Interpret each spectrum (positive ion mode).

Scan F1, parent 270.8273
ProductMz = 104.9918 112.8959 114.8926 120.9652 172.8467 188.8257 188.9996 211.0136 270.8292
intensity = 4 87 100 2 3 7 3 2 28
Reads as inorganic or metal-containing ion. RT 0.4 min.

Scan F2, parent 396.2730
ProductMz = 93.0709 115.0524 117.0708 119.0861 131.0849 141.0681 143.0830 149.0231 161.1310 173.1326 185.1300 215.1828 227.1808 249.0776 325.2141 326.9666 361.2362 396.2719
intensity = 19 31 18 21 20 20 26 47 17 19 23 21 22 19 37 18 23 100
Mass differences fit H2O + NH3 to 361.2362. Fragments with one fitting formula: 173.1326 C13H17+, 131.0849 C10H11+, 119.0861 C9H11+, 117.0708 C9H9+, 93.0709 C7H9+. RT 0.5 min.

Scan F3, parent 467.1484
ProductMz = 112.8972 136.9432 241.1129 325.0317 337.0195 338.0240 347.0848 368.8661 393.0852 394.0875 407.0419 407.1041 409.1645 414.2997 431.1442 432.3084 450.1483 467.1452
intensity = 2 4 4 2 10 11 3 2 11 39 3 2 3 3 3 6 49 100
Candidate ion formulas, none certain: C27H20FN4O3+, score 0.18. RT 0.5 min.

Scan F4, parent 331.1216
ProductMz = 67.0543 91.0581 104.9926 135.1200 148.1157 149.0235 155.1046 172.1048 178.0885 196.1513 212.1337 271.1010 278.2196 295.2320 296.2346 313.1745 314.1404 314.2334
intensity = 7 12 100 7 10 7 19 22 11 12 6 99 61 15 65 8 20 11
Mass differences fit C2H4O2 to 271.1010. Fragments with one fitting formula: 67.0543 C5H7+. RT 0.5 min.

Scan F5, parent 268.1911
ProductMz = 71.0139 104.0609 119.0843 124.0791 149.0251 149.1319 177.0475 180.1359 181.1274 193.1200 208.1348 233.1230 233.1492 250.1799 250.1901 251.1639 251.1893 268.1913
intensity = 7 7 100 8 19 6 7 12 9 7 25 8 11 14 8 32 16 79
Ion C15H26NO3+, likely [M+H]+ of C15H25NO3; structure open. RT 0.6 min.

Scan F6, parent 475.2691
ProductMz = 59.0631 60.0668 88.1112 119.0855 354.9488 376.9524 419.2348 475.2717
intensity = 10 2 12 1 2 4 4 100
Fragments with one fitting formula: 119.0855 C9H11+, 88.1112 C5H14N+. RT 0.6 min.

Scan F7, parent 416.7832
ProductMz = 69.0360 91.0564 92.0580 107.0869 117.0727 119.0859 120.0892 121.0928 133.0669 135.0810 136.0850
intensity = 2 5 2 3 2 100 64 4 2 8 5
Fragments with one fitting formula: 135.0810 C9H11O+, 119.0859 C9H11+. RT 0.7 min.

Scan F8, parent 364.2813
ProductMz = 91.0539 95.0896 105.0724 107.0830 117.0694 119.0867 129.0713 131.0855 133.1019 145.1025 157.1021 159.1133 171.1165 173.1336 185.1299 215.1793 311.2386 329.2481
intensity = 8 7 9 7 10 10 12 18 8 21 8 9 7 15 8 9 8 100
Fragments with one fitting formula: 173.1336 C13H17+, 157.1021 C12H13+, 133.1019 C10H13+, 131.0855 C10H11+, 117.0694 C9H9+, 91.0539 C7H7+. RT 0.9 min.

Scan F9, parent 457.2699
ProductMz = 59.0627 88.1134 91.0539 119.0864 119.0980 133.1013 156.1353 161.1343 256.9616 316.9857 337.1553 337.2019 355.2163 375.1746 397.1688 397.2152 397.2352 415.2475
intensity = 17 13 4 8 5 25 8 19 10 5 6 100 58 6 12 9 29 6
Fragments with one fitting formula: 133.1013 C10H13+, 119.0864 C9H11+. RT 1.1 min.

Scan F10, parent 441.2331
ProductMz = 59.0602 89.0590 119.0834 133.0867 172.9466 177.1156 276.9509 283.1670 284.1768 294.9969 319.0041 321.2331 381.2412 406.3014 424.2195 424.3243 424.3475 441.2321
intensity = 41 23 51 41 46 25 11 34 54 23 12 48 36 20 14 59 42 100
Fragments with one fitting formula: 133.0867 C6H13O3+, 89.0590 C4H9O2+, 59.0602 C2H7N2+. RT 1.1 min.

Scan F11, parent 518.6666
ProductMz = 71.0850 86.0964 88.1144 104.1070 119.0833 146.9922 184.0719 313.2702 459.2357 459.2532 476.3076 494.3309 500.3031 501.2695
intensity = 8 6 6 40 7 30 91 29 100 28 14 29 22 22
Fragments with one fitting formula: 104.1070 C5H14NO+, 86.0964 C5H12N+, 71.0850 C5H11+. RT 1.3 min.

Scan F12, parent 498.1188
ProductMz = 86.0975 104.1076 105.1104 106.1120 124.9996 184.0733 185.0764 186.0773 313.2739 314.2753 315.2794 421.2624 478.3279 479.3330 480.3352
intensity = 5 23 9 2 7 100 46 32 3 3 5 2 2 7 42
Fragments with one fitting formula: 104.1076 C5H14NO+, 86.0975 C5H12N+. RT 1.6 min.

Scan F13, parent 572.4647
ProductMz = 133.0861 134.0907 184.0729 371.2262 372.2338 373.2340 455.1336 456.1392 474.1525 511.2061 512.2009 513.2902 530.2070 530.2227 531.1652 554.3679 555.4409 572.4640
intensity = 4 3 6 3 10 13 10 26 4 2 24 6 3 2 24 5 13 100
Mass differences fit NH3 to 555.4409. RT 2.1 min.

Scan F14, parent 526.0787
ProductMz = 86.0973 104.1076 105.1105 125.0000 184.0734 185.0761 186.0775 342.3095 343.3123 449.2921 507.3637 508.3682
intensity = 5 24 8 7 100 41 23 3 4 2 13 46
Fragments with one fitting formula: 104.1076 C5H14NO+, 86.0973 C5H12N+. RT 2.3 min.

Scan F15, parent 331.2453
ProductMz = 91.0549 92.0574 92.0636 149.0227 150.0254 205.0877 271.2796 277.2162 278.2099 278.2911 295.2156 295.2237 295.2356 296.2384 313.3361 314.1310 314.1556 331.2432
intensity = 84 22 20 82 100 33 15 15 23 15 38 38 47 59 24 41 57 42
Mass differences fit 2 H2O to 295.2237. Fragments with one fitting formula: 91.0549 C7H7+. RT 3.0 min.

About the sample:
Organism: Rattus norvegicus
Genotype: low capacity runner
Treatment: caloric restriction 40%
Time: 52 weeks of diet
Method: reversed phase LC-QTOF
Feeding state: Fast
Material: plasma
Title: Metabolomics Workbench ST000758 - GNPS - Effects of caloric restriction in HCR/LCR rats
